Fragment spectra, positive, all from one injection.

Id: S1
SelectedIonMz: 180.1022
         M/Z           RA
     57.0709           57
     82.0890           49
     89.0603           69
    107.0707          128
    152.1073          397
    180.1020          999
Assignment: [M+H]+ of C10H13NO2; best candidate, uncertain: fusaric acid, CCCCc1ccc(C(=O)O)nc1. tR 1074 s.
Candidates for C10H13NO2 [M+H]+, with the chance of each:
fusaric acid, CCCCc1ccc(C(=O)O)nc1, p=60%
5-(2,2-dimethylpropanoyl)-1H-pyrrole-2-carbaldehyde, CC(C)(C)C(=O)c1ccc(C=O)[nH]1, p=5%
4-cyclohexyl-1,3-oxazole-5-carbaldehyde, O=Cc1ocnc1C1CCCCC1, p=4%
other, p=31%
Peaks:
m/z 180.1020 C10H14NO2+ (precursor)
m/z 152.1073 C9H14NO+ loss of CO
m/z 57.0709 C4H9+

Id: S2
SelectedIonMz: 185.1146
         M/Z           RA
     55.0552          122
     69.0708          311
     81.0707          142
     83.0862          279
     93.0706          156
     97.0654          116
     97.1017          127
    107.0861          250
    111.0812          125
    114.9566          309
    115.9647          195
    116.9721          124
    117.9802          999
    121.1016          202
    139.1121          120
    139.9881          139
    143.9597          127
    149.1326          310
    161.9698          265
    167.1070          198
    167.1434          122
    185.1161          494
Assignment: Not annotated. tR 1021 s.

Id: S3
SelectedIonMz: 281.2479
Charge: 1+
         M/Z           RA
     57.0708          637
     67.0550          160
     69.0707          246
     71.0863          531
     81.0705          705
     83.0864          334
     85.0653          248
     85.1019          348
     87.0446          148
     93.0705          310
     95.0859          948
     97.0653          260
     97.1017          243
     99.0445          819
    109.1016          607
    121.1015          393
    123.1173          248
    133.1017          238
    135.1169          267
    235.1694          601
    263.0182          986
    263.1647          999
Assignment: Composition C18H33O2+; not identified further. tR 1007 s.
Peaks:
m/z 135.1169 C10H15+
m/z 133.1017 C10H13+
m/z 123.1173 C9H15+
m/z 121.1015 C9H13+
m/z 109.1016 C8H13+
m/z 99.0445 C5H7O2+
m/z 97.1017 C7H13+
m/z 97.0653 C6H9O+
m/z 95.0859 C7H11+
m/z 93.0705 C7H9+
m/z 87.0446 C4H7O2+
m/z 85.1019 C6H13+
m/z 85.0653 C5H9O+
m/z 83.0864 C6H11+
m/z 81.0705 C6H9+
m/z 71.0863 C5H11+
m/z 69.0707 C5H9+
m/z 67.0550 C5H7+
m/z 57.0708 C4H9+

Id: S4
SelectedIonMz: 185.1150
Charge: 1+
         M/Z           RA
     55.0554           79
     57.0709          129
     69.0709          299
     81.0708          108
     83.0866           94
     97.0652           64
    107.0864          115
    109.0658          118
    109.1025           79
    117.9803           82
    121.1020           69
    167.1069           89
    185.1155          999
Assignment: Small ions: 109.0658 C7H9O+, 57.0709 C4H9+. Formula candidates: C8H18NaO3+ (score 0.30, explains 71%). tR 1131 s.

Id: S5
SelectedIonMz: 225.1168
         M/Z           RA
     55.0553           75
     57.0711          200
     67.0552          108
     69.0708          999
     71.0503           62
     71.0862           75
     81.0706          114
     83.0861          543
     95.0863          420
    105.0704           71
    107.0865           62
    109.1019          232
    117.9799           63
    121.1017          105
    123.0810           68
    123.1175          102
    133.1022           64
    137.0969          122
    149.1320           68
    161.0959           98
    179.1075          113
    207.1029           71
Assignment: Formula candidates: C9H21O4S+ (score 0.55, explains 72%). The first would be C9H20O4S as [M+H]+. Assuming C9H21O4S+: main product ions: 137.0969 C9H13O+, 123.1175 C9H15+, 123.0810 C8H11O+, 121.1017 C9H13+, 109.1019 C8H13+, 107.0865 C8H11+, 105.0704 C8H9+, 95.0863 C7H11+, 83.0861 C6H11+, 81.0706 C6H9+, 71.0862 C5H11+, 71.0503 C4H7O+, 69.0708 C5H9+, 67.0552 C5H7+, 57.0711 C4H9+, 55.0553 C4H7+. tR 1051 s.

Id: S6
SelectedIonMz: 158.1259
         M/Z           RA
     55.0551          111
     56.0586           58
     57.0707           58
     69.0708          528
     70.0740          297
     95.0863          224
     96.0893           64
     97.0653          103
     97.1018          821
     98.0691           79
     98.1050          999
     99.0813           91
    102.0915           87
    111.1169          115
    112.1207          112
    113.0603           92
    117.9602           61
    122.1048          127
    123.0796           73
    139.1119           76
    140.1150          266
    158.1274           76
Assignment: Precursor loses H2O to 140.1150, 2 H2O to 122.1048, CH2O2 to 112.1207, C2H4O2 to 98.1050. tR 1020 s.

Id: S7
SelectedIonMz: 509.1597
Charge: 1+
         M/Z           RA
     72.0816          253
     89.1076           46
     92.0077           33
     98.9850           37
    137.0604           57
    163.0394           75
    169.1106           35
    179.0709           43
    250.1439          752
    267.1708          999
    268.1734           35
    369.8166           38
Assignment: Small ions: 72.0816 C4H10N+. Formula candidates: C23H29N2O9S+ (score 0.14, explains 87%). tR 1093 s.

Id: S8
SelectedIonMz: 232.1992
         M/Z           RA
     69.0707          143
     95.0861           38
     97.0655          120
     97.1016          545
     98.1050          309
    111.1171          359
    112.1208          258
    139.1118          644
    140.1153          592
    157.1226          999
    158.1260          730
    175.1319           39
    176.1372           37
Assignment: Composition C13H27O3+; not identified further. The selected precursor is its M+1 isotope peak. tR 1021 s.

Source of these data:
Source given for the study: C57BL/6
Mass spectrometer: Q-Exactive
Study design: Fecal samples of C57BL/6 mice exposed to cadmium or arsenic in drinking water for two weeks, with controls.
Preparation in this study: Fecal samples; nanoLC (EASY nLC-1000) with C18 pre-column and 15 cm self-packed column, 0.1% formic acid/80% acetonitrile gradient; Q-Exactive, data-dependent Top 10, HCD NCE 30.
This injection: method: nanoLC Q-Exactive positive DDA
Study: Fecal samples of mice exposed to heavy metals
